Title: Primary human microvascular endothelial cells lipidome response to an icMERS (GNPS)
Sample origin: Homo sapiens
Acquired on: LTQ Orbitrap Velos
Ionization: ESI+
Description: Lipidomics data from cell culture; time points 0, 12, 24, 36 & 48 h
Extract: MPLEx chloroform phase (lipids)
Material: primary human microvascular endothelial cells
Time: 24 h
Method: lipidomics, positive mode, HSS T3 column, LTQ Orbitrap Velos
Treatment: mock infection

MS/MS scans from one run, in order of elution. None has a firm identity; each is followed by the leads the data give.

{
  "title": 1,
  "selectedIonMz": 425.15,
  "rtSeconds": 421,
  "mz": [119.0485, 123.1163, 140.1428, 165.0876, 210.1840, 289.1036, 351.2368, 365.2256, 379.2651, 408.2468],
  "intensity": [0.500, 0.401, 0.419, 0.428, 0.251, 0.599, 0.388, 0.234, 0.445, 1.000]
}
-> Fragments with one fitting formula: 140.1428 C9H18N+, 123.1163 C9H15+.

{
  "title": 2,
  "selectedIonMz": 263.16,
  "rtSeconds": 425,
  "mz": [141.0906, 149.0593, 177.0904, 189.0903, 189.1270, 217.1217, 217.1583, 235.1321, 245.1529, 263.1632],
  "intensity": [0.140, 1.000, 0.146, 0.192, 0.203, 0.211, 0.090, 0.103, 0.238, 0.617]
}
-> Fragments with one fitting formula: 141.0906 C8H13O2+.

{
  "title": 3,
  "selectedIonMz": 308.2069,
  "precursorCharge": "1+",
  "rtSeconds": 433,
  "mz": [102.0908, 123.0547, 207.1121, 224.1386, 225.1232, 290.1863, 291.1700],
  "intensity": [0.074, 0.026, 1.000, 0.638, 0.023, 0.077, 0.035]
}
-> No annotation.

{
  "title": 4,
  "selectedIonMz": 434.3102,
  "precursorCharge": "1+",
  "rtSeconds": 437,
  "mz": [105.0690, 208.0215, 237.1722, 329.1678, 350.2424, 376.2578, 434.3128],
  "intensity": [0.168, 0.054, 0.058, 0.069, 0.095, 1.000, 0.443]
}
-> Fragments with one fitting formula: 105.0690 C8H9+.

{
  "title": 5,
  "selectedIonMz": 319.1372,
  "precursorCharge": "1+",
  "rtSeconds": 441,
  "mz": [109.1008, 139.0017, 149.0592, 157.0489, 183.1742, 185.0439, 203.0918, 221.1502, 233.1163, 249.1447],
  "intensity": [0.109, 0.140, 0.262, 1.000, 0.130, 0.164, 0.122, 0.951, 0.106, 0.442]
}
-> Fragments with one fitting formula: 109.1008 C8H13+.

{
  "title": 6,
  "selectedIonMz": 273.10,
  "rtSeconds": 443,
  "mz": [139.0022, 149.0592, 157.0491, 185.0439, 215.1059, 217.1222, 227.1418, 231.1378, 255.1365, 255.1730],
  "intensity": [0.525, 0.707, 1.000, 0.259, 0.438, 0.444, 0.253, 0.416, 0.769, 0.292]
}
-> Likely calcium adduct ion: CaC11H21O5+.

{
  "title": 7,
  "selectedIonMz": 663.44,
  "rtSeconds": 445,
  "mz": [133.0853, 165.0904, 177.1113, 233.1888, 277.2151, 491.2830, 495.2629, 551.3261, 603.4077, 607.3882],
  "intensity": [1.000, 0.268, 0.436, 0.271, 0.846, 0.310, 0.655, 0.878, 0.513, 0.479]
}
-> Not annotated.

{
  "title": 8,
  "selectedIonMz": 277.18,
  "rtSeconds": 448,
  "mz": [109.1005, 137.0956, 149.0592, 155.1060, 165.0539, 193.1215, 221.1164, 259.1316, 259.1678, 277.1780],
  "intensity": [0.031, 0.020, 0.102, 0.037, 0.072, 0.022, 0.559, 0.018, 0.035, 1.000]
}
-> Fragments with one fitting formula: 155.1060 C9H15O2+, 109.1005 C8H13+.

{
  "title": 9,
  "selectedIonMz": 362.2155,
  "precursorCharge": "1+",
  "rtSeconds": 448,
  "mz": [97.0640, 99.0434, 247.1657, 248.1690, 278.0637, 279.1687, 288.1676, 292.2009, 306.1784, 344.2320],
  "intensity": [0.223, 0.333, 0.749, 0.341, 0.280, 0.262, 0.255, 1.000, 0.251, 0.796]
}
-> Unknown.

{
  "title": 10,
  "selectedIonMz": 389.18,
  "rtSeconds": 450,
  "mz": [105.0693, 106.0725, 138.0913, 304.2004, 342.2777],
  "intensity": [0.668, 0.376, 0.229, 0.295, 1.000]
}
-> Fragments with one fitting formula: 138.0913 C8H12NO+, 105.0693 C8H9+.

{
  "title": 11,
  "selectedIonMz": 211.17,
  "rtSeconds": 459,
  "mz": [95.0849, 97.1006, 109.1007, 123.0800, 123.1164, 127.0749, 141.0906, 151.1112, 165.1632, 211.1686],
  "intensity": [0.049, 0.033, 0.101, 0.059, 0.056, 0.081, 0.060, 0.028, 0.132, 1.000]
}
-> Fragments with one fitting formula: 165.1632 C12H21+, 151.1112 C10H15O+, 141.0906 C8H13O2+, 127.0749 C7H11O2+, 123.1164 C9H15+, 123.0800 C8H11O+, 109.1007 C8H13+, 97.1006 C7H13+, 95.0849 C7H11+.

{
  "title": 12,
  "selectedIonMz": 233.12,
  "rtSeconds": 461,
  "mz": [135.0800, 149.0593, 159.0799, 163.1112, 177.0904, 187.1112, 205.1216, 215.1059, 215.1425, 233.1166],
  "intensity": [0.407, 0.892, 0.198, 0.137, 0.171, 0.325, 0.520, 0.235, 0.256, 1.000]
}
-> No annotation.

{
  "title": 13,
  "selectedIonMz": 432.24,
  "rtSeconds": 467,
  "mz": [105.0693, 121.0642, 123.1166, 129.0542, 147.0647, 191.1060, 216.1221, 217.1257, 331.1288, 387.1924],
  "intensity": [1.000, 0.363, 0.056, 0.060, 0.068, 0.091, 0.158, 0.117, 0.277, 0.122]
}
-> Fragments with one fitting formula: 129.0542 C6H9O3+, 123.1166 C9H15+, 105.0693 C8H9+.

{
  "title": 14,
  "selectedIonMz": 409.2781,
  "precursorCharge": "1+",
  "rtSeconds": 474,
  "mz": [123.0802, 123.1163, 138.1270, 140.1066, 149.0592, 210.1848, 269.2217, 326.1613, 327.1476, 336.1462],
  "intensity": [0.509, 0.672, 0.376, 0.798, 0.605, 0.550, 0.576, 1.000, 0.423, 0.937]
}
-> Fragments with one fitting formula: 140.1066 C8H14NO+, 138.1270 C9H16N+, 123.1163 C9H15+, 123.0802 C8H11O+.

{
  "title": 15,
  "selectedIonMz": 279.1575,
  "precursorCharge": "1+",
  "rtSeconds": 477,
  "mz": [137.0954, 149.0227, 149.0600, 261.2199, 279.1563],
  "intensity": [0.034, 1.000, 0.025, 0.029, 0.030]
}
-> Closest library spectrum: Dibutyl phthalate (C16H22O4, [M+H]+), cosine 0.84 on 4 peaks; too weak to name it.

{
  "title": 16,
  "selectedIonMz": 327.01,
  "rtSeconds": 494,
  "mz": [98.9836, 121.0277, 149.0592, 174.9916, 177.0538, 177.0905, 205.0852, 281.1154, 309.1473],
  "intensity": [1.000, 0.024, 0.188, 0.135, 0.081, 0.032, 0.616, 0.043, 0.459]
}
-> Likely inorganic or metal-containing ion. A better scan would help confirm this.

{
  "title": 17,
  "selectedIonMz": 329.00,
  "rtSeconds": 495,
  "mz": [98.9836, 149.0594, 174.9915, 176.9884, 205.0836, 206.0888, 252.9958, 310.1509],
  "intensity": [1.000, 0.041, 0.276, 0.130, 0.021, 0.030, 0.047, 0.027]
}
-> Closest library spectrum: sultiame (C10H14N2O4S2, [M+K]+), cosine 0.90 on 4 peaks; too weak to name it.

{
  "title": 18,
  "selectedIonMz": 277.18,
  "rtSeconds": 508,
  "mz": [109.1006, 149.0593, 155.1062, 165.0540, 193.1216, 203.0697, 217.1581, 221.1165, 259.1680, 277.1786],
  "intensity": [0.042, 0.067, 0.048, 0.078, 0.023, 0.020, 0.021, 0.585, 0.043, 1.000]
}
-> Fragments with one fitting formula: 155.1062 C9H15O2+, 109.1006 C8H13+.

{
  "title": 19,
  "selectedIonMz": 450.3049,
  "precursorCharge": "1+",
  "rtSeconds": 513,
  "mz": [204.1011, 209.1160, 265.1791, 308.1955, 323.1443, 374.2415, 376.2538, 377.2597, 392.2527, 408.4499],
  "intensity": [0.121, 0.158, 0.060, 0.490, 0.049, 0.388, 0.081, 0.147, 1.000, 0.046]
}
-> No annotation.

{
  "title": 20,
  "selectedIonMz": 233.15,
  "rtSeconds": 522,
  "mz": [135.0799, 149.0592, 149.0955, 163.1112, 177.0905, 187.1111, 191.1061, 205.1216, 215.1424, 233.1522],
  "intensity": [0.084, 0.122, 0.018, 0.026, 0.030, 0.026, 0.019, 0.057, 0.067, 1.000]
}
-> Fragments with one fitting formula: 163.1112 C11H15O+.

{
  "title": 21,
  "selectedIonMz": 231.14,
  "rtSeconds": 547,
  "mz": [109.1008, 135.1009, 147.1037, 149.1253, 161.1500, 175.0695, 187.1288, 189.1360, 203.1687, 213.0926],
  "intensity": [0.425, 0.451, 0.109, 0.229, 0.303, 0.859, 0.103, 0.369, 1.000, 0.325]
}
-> Fragments with one fitting formula: 109.1008 C8H13+.

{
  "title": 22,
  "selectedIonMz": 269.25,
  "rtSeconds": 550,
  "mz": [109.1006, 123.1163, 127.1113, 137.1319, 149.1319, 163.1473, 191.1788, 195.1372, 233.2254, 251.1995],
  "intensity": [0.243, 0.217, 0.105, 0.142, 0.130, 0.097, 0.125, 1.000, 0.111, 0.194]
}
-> Unassigned.

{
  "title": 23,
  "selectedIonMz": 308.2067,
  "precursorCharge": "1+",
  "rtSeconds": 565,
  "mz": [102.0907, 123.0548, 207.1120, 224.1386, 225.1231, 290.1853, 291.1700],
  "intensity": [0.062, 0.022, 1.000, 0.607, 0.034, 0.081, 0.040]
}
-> No annotation.

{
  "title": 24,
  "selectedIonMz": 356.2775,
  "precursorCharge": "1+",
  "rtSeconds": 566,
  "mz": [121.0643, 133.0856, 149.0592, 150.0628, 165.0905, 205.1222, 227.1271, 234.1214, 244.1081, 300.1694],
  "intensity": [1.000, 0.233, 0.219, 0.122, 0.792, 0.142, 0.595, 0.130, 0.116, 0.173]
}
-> Fragments with one fitting formula: 133.0856 C6H13O3+, 121.0643 C8H9O+. Possible markers: 133.0856 (polyethylene glycol unit).

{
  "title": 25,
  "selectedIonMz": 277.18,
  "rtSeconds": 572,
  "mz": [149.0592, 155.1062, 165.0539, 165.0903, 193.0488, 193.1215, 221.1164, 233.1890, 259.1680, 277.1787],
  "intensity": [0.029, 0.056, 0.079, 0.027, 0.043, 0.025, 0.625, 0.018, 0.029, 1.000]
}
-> Fragments with one fitting formula: 155.1062 C9H15O2+.

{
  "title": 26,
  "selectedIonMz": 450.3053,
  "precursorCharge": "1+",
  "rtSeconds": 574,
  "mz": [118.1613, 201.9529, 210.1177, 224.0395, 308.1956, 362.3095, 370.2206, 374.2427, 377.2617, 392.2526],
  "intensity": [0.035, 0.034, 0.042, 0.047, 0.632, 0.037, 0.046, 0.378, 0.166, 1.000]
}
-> No confident match or formula.

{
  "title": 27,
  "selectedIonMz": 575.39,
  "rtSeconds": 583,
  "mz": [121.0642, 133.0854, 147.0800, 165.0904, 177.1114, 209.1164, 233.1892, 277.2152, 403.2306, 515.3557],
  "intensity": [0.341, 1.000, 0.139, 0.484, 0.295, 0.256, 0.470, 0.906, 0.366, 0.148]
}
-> Fragments with one fitting formula: 133.0854 C6H13O3+, 121.0642 C8H9O+. Possible markers: 133.0854 (polyethylene glycol unit).

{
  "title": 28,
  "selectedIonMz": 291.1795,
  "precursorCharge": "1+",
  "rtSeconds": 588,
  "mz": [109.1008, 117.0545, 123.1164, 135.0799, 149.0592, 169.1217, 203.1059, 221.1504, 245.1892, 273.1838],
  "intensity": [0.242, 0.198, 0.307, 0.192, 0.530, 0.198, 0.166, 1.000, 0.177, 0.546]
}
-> Fragments with one fitting formula: 169.1217 C10H17O2+, 123.1164 C9H15+, 117.0545 C5H9O3+, 109.1008 C8H13+.

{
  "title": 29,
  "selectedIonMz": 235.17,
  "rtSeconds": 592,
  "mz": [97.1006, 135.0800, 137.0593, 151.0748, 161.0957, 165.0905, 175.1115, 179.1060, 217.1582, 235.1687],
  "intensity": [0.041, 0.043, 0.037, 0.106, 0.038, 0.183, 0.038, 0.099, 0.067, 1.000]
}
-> Fragments with one fitting formula: 135.0800 C9H11O+, 97.1006 C7H13+.

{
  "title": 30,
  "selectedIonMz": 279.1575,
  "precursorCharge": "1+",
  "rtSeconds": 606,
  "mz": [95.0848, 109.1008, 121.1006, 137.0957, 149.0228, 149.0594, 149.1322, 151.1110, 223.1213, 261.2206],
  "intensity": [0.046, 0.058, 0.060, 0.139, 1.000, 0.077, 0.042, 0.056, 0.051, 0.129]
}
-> Fragments with one fitting formula: 137.0957 C9H13O+, 121.1006 C9H13+, 109.1008 C8H13+.
